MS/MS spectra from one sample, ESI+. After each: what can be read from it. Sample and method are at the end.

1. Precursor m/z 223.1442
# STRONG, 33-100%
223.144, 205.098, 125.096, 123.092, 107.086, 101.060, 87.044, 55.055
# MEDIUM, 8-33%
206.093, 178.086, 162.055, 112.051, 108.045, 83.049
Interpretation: Tentative composition C12H19N2O2+. Confidence 0.57. Retention 0.5 min.
Assigned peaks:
  55.055 = C4H7+ (loss of C8H12N2O2)
  83.049 = C5H7O+ (loss of C7H12N2O)
  87.044 = C4H7O2+ (loss of C8H12N2)
  101.060 = C5H9O2+ (loss of C7H10N2)
  107.086 = C8H11+ (loss of C4H8N2O2)
  108.045 = C6H6NO+ (loss of C6H13NO)
  123.092 = C7H11N2+ (loss of C5H8O2)
  125.096 = C8H13O+ (loss of C4H6N2O)
  178.086 = C10H12NO2+ (loss of C2H7N)
  223.144 = C12H19N2O2+ (precursor)

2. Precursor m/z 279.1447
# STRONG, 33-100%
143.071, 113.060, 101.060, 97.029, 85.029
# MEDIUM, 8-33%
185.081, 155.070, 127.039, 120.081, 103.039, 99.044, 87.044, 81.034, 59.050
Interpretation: Small ions: 143.071 C7H11O3+, 120.081 C8H10N+, 113.060 C6H9O2+, 103.039 C4H7O3+, 101.060 C5H9O2+, 99.044 C5H7O2+, 87.044 C4H7O2+, 85.029 C4H5O2+, 59.050 C3H7O+. Tentative formulas, best first: C12H23O7+, score 0.31; C13H27O2S2+, score 0.10; C13H19N4O3+, score 0.09. Retention 0.5 min.

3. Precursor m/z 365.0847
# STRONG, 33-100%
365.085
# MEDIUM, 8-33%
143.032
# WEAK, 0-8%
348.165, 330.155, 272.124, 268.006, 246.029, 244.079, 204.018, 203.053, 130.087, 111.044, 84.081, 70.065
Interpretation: Small ions: 130.087 C6H12NO2+, 111.044 C6H7O2+, 84.081 C5H10N+, 70.065 C4H8N+. Often a marker: 84.081 (lysine or pipecolate immonium), 70.065 (proline immonium); isomers are possible. Retention 0.3 min.

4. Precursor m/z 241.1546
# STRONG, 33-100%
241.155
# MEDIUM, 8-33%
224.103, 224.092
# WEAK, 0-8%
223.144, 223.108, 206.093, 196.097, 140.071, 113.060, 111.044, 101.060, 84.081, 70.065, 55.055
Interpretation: Tentative composition C12H21N2O3+. A better scan would help confirm this. Confidence 0.87. Retention 0.4 min.
Assigned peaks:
  55.055 = C4H7+ (loss of C8H14N2O3)
  70.065 = C4H8N+ (loss of C8H13NO3)
  84.081 = C5H10N+ (loss of C7H11NO3)
  101.060 = C5H9O2+ (loss of C7H12N2O)
  111.044 = C6H7O2+ (loss of C6H14N2O)
  113.060 = C6H9O2+ (loss of C6H12N2O)
  140.071 = C7H10NO2+ (loss of C5H11NO)
  196.097 = C10H14NO3+ (loss of C2H7N)
  223.144 = C12H19N2O2+ (loss of H2O)
  241.155 = C12H21N2O3+ (precursor)

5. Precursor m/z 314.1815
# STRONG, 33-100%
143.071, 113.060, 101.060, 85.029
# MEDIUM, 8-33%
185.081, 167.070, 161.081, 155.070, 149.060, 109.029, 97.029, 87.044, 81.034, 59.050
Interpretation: Ion C12H28NO8+, likely [M+NH4]+ of C12H24O8; structure open. Confidence 0.80. Retention 0.4 min.
Assigned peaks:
  59.050 = C3H7O+
  81.034 = C5H5O+
  85.029 = C4H5O2+
  87.044 = C4H7O2+
  97.029 = C5H5O2+
  101.060 = C5H9O2+
  109.029 = C6H5O2+
  113.060 = C6H9O2+
  143.071 = C7H11O3+ (loss of C5H17NO5)
  149.060 = C9H9O2+ (loss of C3H19NO6)
  155.070 = C8H11O3+ (loss of C4H17NO5)
  161.081 = C7H13O4+ (loss of C5H15NO4)
  167.070 = C9H11O3+ (loss of C3H17NO5)
  185.081 = C9H13O4+ (loss of C3H15NO4)

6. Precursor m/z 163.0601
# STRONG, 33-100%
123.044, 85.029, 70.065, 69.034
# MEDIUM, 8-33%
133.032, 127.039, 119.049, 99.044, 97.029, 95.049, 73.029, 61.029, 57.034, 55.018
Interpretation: Mass differences fit 2 H2O to 127.039, CH2O2 + H2O to 99.044. Small ions: 99.044 C5H7O2+, 97.029 C5H5O2+, 95.049 C6H7O+, 85.029 C4H5O2+, 73.029 C3H5O2+, 70.065 C4H8N+, 69.034 C4H5O+, 61.029 C2H5O2+, 57.034 C3H5O+, 55.018 C3H3O+. Often a marker: 70.065 (proline immonium); isomers are possible. Retention 0.3 min.

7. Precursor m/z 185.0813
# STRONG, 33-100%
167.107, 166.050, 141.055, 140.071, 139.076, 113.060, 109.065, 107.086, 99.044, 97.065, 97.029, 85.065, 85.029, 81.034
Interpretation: Tentative composition C9H13O4+. Confidence 0.87. Retention 0.5 min.
Assigned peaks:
  81.034 = C5H5O+ (loss of C4H8O3)
  85.029 = C4H5O2+ (loss of C5H8O2)
  85.065 = C5H9O+ (loss of C4H4O3)
  97.029 = C5H5O2+ (loss of C4H8O2)
  97.065 = C6H9O+ (loss of C3H4O3)
  99.044 = C5H7O2+ (loss of C4H6O2)
  107.086 = C8H11+ (loss of CH2O4)
  109.065 = C7H9O+ (loss of C2H4O3)
  113.060 = C6H9O2+ (loss of C3H4O2)
  139.076 = C8H11O2+ (loss of CH2O2)
  141.055 = C7H9O3+ (loss of C2H4O)

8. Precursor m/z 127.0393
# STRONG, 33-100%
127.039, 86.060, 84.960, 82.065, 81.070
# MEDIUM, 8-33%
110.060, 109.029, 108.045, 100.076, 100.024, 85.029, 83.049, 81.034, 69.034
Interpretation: Tentative composition C6H7O3+. A better scan would help confirm this. Much of the strong signal is not assigned to this ion. Retention 0.4 min.

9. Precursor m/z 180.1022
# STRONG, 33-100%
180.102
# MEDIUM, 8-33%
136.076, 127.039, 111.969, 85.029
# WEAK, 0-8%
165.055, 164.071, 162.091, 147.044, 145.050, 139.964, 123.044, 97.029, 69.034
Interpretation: Mass differences fit H2O to 162.091. Small ions: 136.076 C8H10NO+, 123.044 C7H7O2+, 97.029 C5H5O2+, 85.029 C4H5O2+, 69.034 C4H5O+. Often a marker: 136.076 (tyrosine immonium); isomers are possible. Retention 0.4 min.

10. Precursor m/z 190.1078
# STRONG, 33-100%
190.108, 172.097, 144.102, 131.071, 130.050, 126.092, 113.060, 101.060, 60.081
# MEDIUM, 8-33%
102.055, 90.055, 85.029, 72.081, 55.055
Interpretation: The ion is C8H16NO4+. A better scan would help confirm this. Confidence 0.91. Retention 0.3 min.
Assigned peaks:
  55.055 = C4H7+ (loss of C4H9NO4)
  60.081 = C3H10N+ (loss of C5H6O4)
  72.081 = C4H10N+ (loss of C4H6O4)
  85.029 = C4H5O2+ (loss of C4H11NO2)
  90.055 = C3H8NO2+ (loss of C5H8O2)
  101.060 = C5H9O2+ (loss of C3H7NO2)
  102.055 = C4H8NO2+ (loss of C4H8O2)
  113.060 = C6H9O2+ (loss of C2H7NO2)
  126.092 = C7H12NO+ (loss of CH2O2 + H2O)
  130.050 = C5H8NO3+ (loss of C3H8O)
  131.071 = C6H11O3+ (loss of C2H5NO)
  144.102 = C7H14NO2+ (loss of CH2O2)
  172.097 = C8H14NO3+ (loss of H2O)
  190.108 = C8H16NO4+ (precursor)

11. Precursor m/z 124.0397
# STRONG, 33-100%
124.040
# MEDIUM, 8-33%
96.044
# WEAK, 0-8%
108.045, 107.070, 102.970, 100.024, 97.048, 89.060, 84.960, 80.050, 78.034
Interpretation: [M+H]+ of C6H5NO2; best candidate, uncertain: nicotinic acid, O=C(O)c1cccnc1. Confidence 0.64. Retention 0.3 min.
Candidates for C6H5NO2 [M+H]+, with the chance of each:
  nicotinic acid, O=C(O)c1cccnc1: 64%
  Isonicotinic acid, O=C(O)c1ccncc1: 9%
  1,4-dihydrofuro[3,4-b]pyrrol-6-one, O=C1OCc2cc[nH]c21: 3%
  other: 24%
Assigned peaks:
  80.050 = C5H6N+ (loss of CO2)
  96.044 = C5H6NO+ (loss of CO)
  124.040 = C6H6NO2+ (precursor)

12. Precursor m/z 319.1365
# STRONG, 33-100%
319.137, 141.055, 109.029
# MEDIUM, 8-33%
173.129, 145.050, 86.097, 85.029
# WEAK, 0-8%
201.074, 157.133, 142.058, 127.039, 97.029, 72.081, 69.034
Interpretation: Small ions: 173.129 C8H17N2O2+, 141.055 C7H9O3+, 127.039 C6H7O3+, 109.029 C6H5O2+, 97.029 C5H5O2+, 86.097 C5H12N+, 85.029 C4H5O2+. Retention 0.5 min.

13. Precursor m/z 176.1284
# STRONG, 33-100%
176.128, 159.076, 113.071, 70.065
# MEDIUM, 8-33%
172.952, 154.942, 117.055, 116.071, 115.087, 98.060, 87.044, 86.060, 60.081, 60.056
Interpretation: Ion C8H18NO3+, likely [M+H]+ of C8H17NO3; structure open. Retention 0.3 min.

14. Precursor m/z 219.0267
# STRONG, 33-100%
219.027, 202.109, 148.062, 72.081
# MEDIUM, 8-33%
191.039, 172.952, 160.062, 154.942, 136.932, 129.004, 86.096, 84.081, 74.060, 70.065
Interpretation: Small ions: 74.060 C3H8NO+, 70.065 C4H8N+. Often a marker: 70.065 (proline immonium); isomers are possible. Retention 0.2 min.

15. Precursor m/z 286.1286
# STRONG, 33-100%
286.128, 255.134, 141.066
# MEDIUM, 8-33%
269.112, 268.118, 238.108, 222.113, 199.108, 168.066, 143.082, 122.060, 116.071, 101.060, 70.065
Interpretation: The ion is C13H20NO6+. A better scan would help confirm this. Retention 0.3 min.

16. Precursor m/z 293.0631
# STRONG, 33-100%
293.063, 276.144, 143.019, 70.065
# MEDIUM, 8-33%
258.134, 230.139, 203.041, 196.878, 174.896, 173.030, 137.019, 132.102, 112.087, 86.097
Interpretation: Small ions: 132.102 C6H14NO2+, 112.087 C5H10N3+, 86.097 C5H12N+, 70.065 C4H8N+. Often a marker: 86.097 (leucine or isoleucine immonium), 70.065 (proline immonium); isomers are possible. Retention 0.3 min.

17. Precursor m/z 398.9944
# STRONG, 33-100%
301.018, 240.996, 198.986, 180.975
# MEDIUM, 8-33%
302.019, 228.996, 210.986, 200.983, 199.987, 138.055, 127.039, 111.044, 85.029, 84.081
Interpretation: Mass differences fit H3PO4 to 301.018. Small ions: 138.055 C7H8NO2+, 127.039 C6H7O3+, 111.044 C6H7O2+, 85.029 C4H5O2+, 84.081 C5H10N+. Retention 0.3 min.

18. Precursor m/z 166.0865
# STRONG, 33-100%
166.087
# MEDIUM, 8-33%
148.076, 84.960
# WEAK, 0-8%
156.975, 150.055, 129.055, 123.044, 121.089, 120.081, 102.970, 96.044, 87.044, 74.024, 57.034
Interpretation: Ion C9H12NO2+, likely [M+H]+ of C9H11NO2; structure open. Confidence 0.72. Retention 0.3 min.
Candidates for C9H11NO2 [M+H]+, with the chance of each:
  4-(Dimethylamino)benzoic acid, CN(C)c1ccc(C(=O)O)cc1: 17%
  other: 83%
Assigned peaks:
  57.034 = C3H5O+ (loss of C6H7NO)
  74.024 = C2H4NO2+ (loss of C7H8)
  87.044 = C4H7O2+ (loss of C5H5N)
  96.044 = C5H6NO+ (loss of C4H6O)
  120.081 = C8H10N+ (loss of CH2O2)
  121.089 = C8H11N+•
  123.044 = C7H7O2+ (loss of C2H5N)
  148.076 = C9H10NO+ (loss of H2O)
  150.055 = C8H8NO2+ (loss of CH4)
  166.087 = C9H12NO2+ (precursor)

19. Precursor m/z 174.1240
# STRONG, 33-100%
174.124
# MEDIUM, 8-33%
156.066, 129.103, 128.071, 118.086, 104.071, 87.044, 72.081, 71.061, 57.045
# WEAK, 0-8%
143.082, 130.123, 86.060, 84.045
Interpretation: Ion C7H16N3O2+, likely [M+H]+ of C7H15N3O2; structure open. Confidence 0.81. Retention 0.4 min.
Candidates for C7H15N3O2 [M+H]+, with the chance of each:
  CN=C(N)NC(C(=O)O)C(C)C (in silico): 5%
  CN=C(NC)NCCCC(=O)O (in silico): 4%
  NIO, CC(=N)NCCCC(N)C(=O)O: 4%
  other: 87%
Assigned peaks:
  57.045 = C2H5N2+ (loss of C5H11NO2)
  71.061 = C3H7N2+ (loss of C4H9NO2)
  72.081 = C4H10N+ (loss of C3H6N2O2)
  84.045 = C4H6NO+ (loss of C3H10N2O)
  86.060 = C4H8NO+ (loss of C3H8N2O)
  87.044 = C4H7O2+ (loss of C3H9N3)
  104.071 = C4H10NO2+ (loss of C3H6N2)
  118.086 = C5H12NO2+ (loss of C2H4N2)
  128.071 = C6H10NO2+ (loss of CH6N2)
  129.103 = C6H13N2O+ (loss of CH3NO)
  143.082 = C6H11N2O2+ (loss of CH5N)
  174.124 = C7H16N3O2+ (precursor)

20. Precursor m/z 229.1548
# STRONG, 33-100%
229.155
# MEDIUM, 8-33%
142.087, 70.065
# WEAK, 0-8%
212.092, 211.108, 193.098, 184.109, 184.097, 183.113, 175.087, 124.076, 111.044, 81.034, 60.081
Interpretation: The ion is C11H21N2O3+. A better scan would help confirm this. Confidence 0.95. Retention 0.4 min.
Assigned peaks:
  60.081 = C3H10N+ (loss of C8H11NO3)
  70.065 = C4H8N+ (loss of C7H13NO3)
  81.034 = C5H5O+ (loss of C6H16N2O2)
  111.044 = C6H7O2+ (loss of C5H14N2O)
  124.076 = C7H10NO+ (loss of C4H11NO2)
  142.087 = C7H12NO2+ (loss of C4H9NO)
  183.113 = C9H15N2O2+ (loss of C2H6O)
  184.097 = C9H14NO3+ (loss of C2H7N)
  229.155 = C11H21N2O3+ (precursor)

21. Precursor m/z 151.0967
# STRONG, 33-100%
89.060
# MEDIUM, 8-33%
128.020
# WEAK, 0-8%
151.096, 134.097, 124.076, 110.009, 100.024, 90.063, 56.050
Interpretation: [M+H]+ of C6H14O4, probably Triethylene glycol, OCCOCCOCCO. Confidence 0.77. Retention 0.4 min.
Candidates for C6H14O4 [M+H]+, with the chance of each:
  Triethylene glycol, OCCOCCOCCO: 77%
  other: 23%
Assigned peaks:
  89.060 = C4H9O2+ from *CCOCCO
  151.096 = C6H15O4+ (precursor)

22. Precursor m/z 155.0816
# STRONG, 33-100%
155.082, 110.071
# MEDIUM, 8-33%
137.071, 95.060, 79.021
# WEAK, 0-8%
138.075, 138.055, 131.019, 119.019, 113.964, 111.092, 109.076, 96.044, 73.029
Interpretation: Ion C7H11N2O2+, likely [M+H]+ of C7H10N2O2; structure open. Confidence 0.96. Retention 0.3 min.
Candidates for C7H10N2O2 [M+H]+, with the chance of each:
  3-(1-methylimidazol-4-yl)propanoic acid, Cn1cnc(CCC(=O)O)c1: 13%
  other: 87%
Assigned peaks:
  73.029 = C3H5O2+ (loss of C4H6N2)
  95.060 = C5H7N2+ (loss of C2H4O2)
  96.044 = C5H6NO+ (loss of C2H5NO)
  109.076 = C6H9N2+ (loss of CH2O2)
  111.092 = C6H11N2+ (loss of CO2)
  137.071 = C7H9N2O+ (loss of H2O)
  155.082 = C7H11N2O2+ (precursor)

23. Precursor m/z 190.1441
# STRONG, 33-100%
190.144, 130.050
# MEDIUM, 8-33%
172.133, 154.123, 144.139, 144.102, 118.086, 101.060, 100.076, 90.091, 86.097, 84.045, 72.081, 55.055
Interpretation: Ion C9H20NO3+, likely [M+H]+ of C9H19NO3; structure open. Confidence 0.95. Retention 0.4 min.
Candidates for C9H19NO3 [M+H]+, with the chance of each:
  CC(O)C(C)NCCCCC(=O)O (in silico): 8%
  5-(4-hydroxybutylamino)pentanoic acid, O=C(O)CCCCNCCCCO: 7%
  other: 85%
Assigned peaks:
  55.055 = C4H7+ (loss of C5H13NO3)
  72.081 = C4H10N+ (loss of C5H10O3)
  84.045 = C4H6NO+ (loss of C5H14O2)
  86.097 = C5H12N+ (loss of C4H8O3)
  90.091 = C4H12NO+ (loss of C5H8O2)
  100.076 = C5H10NO+ (loss of C4H10O2)
  101.060 = C5H9O2+ (loss of C4H11NO)
  118.086 = C5H12NO2+ (loss of C4H8O)
  144.102 = C7H14NO2+ (loss of C2H6O)
  144.139 = C8H18NO+ (loss of CH2O2)
  154.123 = C9H16NO+ (loss of 2 H2O)
  172.133 = C9H18NO2+ (loss of H2O)
  190.144 = C9H20NO3+ (precursor)

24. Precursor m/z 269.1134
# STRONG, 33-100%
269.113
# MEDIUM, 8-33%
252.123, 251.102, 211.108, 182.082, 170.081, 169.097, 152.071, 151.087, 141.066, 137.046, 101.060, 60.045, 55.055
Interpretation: [M+H]+ of C12H16N2O5; a weak lead is Ser-Tyr, NC(CO)C(=O)NC(Cc1ccc(O)cc1)C(=O)O or something close to it. Confidence 0.65. Retention 0.4 min.
Assigned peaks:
  55.055 = C4H7+
  60.045 = C2H6NO+
  101.060 = C5H9O2+ (loss of C7H8N2O3)
  141.066 = C6H9N2O2+ (loss of C6H8O3)
  151.087 = C8H11N2O+ (loss of C4H6O4)
  152.071 = C8H10NO2+ (loss of C4H7NO3)
  169.097 = C8H13N2O2+ (loss of C4H4O3)
  170.081 = C8H12NO3+ (loss of C4H5NO2)
  182.082 = C9H12NO3+ (loss of C3H5NO2)
  211.108 = C10H15N2O3+ (loss of C2H2O2)
  251.102 = C12H15N2O4+ (loss of H2O)
  269.113 = C12H17N2O5+ (precursor)

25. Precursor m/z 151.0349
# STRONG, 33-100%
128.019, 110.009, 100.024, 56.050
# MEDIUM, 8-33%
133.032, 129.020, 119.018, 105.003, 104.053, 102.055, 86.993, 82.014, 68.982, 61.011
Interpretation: Probably not a sample metabolite as such: magnesium adduct ion, MgC5H7N2O2+. A better scan would help confirm this. Confidence 0.76. Retention 0.3 min.

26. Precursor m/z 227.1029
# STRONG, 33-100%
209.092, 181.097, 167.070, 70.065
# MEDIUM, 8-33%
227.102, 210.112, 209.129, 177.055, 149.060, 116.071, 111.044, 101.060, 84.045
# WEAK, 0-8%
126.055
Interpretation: [M+H]+ of C10H14N2O4; probably Cyclo(Pro-Glu), O=C(O)CCC1NC(=O)C2CCCN2C1=O or a near isomer. Confidence 0.72. Retention 0.5 min.
Candidates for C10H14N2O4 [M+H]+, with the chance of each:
  Cyclo(Pro-Glu), O=C(O)CCC1NC(=O)C2CCCN2C1=O: 72%
  other: 28%
Assigned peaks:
  70.065 = C4H8N+ (loss of C6H7NO4)
  84.045 = C4H6NO+ (loss of C6H9NO3)
  101.060 = C5H9O2+ (loss of C5H6N2O2)
  111.044 = C6H7O2+ (loss of C4H8N2O2)
  116.071 = C5H10NO2+ (loss of C5H5NO2)
  126.055 = C6H8NO2+ (loss of C4H7NO2)
  149.060 = C9H9O2+ (loss of CH6N2O2)
  167.070 = C9H11O3+ (loss of CH4N2O)
  181.097 = C9H13N2O2+ (loss of CH2O2)
  209.092 = C10H13N2O3+ (loss of H2O)
  227.102 = C10H15N2O4+ (precursor)

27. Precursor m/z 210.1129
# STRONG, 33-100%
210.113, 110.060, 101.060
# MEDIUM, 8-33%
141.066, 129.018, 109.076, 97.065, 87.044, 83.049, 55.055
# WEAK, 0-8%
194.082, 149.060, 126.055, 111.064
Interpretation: Ion C11H16NO3+, likely [M+H]+ of C11H15NO3; structure open. Confidence 0.79. Retention 0.3 min.
Assigned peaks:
  55.055 = C4H7+ (loss of C7H9NO3)
  83.049 = C5H7O+ (loss of C6H9NO2)
  87.044 = C4H7O2+ (loss of C7H9NO)
  97.065 = C6H9O+ (loss of C5H7NO2)
  101.060 = C5H9O2+ (loss of C6H7NO)
  110.060 = C6H8NO+ (loss of C5H8O2)
  126.055 = C6H8NO2+ (loss of C5H8O)
  149.060 = C9H9O2+ (loss of C2H7NO)
  194.082 = C10H12NO3+ (loss of CH4)
  210.113 = C11H16NO3+ (precursor)

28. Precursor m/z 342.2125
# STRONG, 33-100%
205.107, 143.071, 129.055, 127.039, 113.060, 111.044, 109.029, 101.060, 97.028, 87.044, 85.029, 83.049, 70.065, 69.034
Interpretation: Tentative formulas, best first: C14H32NO8+, score 0.86. Assuming C14H32NO8+: assigned ions: 143.071 C7H11O3+, 129.055 C6H9O3+, 127.039 C6H7O3+, 113.060 C6H9O2+, 111.044 C6H7O2+, 109.029 C6H5O2+, 101.060 C5H9O2+, 97.028 C5H5O2+, 87.044 C4H7O2+, 85.029 C4H5O2+, 83.049 C5H7O+, 69.034 C4H5O+. Retention 0.4 min.

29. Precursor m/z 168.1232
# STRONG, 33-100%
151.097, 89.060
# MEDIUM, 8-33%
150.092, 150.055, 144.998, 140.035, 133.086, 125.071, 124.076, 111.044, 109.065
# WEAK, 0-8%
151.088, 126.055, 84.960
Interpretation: [M+NH4]+ of C6H14O4; best candidate, uncertain: Triethylene glycol, OCCOCCOCCO. Confidence 0.69. Retention 0.4 min.
Candidates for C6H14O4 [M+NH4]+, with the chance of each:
  Triethylene glycol, OCCOCCOCCO: 69%
  other: 31%
Assigned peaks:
  89.060 = C4H9O2+ (loss of C2H9NO2)
  133.086 = C6H13O3+ (loss of H2O + NH3)
  151.097 = C6H15O4+ (loss of NH3)

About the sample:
Organism: Homo sapiens
Mass spectrometer: Q Exactive
Study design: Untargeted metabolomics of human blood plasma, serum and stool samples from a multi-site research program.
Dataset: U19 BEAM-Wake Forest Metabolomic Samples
Keywords: Serum, Plasma, Fecal
